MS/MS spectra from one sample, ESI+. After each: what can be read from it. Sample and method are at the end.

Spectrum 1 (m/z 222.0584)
[222.0585,63][C11H12NO2S+ precursor] [205.0512,9] [204.0478,100][C11H10NOS+] [199.9972,24] [194.9914,3] [178.1228,4] [176.9806,20] [176.0533,5][C10H10NS+] [174.9859,3] [119.0493,5][C8H7O+] [90.9766,7] [58.0657,5][C3H8N+]
Call: Best ion formula, uncertain: C11H12NO2S+. The call may need more than this one scan. Confidence 0.76. Elutes at 3.4 min.
Chance of each structure for C11H11NO2S [M+H]+: 4-(1,3-benzothiazol-2-yl)butanoic acid, O=C(O)CCCc1nc2ccccc2s1 (0.18); none of these (0.82)

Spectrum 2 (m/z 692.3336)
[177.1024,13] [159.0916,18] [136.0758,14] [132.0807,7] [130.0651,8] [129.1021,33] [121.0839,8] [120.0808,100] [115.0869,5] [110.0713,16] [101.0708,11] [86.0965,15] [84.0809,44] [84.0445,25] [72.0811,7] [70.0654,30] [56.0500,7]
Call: By mass alone: 159.0916 C10H11N2+, 136.0758 C8H10NO+, 132.0807 C9H10N+, 130.0651 C9H8N+, 129.1021 C6H13N2O+, 120.0808 C8H10N+, 115.0869 C5H11N2O+, 110.0713 C5H8N3+, 101.0708 C4H9N2O+, 86.0965 C5H12N+, 84.0809 C5H10N+, 84.0445 C4H6NO+, 72.0811 C4H10N+, 70.0654 C4H8N+, 56.0500 C3H6N+. Elutes at 4.1 min.

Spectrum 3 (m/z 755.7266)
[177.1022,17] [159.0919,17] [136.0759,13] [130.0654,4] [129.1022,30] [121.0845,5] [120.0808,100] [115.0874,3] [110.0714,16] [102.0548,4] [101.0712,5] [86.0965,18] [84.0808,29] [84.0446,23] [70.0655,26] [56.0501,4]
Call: By mass alone: 159.0919 C10H11N2+, 136.0759 C8H10NO+, 129.1022 C6H13N2O+, 120.0808 C8H10N+, 110.0714 C5H8N3+, 86.0965 C5H12N+, 84.0808 C5H10N+, 84.0446 C4H6NO+, 70.0655 C4H8N+. Elutes at 4.1 min.

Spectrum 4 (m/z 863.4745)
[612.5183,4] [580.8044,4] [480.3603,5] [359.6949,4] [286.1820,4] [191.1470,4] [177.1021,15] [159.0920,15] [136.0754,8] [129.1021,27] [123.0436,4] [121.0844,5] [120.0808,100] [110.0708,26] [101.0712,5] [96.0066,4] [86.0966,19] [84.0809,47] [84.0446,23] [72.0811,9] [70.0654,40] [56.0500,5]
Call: By mass alone: 159.0920 C10H11N2+, 129.1021 C6H13N2O+, 120.0808 C8H10N+, 110.0708 C5H8N3+, 101.0712 C4H9N2O+, 86.0966 C5H12N+, 84.0809 C5H10N+, 84.0446 C4H6NO+, 72.0811 C4H10N+, 70.0654 C4H8N+, 56.0500 C3H6N+. Elutes at 4.1 min.

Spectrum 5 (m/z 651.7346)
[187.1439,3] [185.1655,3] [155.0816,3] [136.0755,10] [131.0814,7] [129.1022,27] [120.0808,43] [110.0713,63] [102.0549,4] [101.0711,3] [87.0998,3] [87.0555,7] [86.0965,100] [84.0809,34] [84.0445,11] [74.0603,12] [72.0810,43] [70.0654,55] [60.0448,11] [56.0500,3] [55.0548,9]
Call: By mass alone: 136.0755 C8H10NO+, 131.0814 C5H11N2O2+, 129.1022 C6H13N2O+, 120.0808 C8H10N+, 110.0713 C5H8N3+, 87.0555 C3H7N2O+, 86.0965 C5H12N+, 84.0809 C5H10N+, 84.0445 C4H6NO+, 74.0603 C3H8NO+, 72.0810 C4H10N+, 70.0654 C4H8N+, 60.0448 C2H6NO+, 55.0548 C4H7+. Elutes at 4.4 min.

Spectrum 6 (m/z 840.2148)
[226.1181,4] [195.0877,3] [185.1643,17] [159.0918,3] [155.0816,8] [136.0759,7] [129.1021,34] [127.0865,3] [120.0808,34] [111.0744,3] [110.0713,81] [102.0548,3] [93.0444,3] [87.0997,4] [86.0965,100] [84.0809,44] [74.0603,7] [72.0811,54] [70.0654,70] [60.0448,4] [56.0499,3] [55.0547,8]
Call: By mass alone: 155.0816 C7H11N2O2+, 136.0759 C8H10NO+, 129.1021 C6H13N2O+, 120.0808 C8H10N+, 110.0713 C5H8N3+, 86.0965 C5H12N+, 84.0809 C5H10N+, 74.0603 C3H8NO+, 72.0811 C4H10N+, 70.0654 C4H8N+, 55.0547 C4H7+. Elutes at 4.5 min.

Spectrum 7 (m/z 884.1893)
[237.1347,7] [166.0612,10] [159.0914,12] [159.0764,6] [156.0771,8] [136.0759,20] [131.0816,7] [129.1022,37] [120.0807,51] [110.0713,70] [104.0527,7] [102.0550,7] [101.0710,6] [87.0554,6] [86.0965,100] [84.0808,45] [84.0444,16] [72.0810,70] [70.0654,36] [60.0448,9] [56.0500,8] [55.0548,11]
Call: By mass alone: 159.0914 C10H11N2+, 159.0764 C6H11N2O3+, 156.0771 C6H10N3O2+, 136.0759 C8H10NO+, 131.0816 C5H11N2O2+, 129.1022 C6H13N2O+, 120.0807 C8H10N+, 110.0713 C5H8N3+, 102.0550 C4H8NO2+, 101.0710 C4H9N2O+, 87.0554 C3H7N2O+, 86.0965 C5H12N+, 84.0808 C5H10N+, 84.0444 C4H6NO+, 72.0810 C4H10N+, 70.0654 C4H8N+, 60.0448 C2H6NO+, 56.0500 C3H6N+, 55.0548 C4H7+. Elutes at 4.7 min.

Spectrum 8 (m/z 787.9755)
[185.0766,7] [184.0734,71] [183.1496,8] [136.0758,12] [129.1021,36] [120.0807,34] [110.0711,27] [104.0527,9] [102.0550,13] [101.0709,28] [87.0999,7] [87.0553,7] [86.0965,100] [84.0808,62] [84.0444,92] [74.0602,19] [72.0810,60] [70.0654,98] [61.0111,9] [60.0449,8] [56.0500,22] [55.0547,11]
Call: By mass alone: 136.0758 C8H10NO+, 129.1021 C6H13N2O+, 120.0807 C8H10N+, 110.0711 C5H8N3+, 102.0550 C4H8NO2+, 101.0709 C4H9N2O+, 87.0553 C3H7N2O+, 86.0965 C5H12N+, 84.0808 C5H10N+, 84.0444 C4H6NO+, 74.0602 C3H8NO+, 72.0810 C4H10N+, 70.0654 C4H8N+, 60.0449 C2H6NO+, 56.0500 C3H6N+, 55.0547 C4H7+. Elutes at 5.3 min.
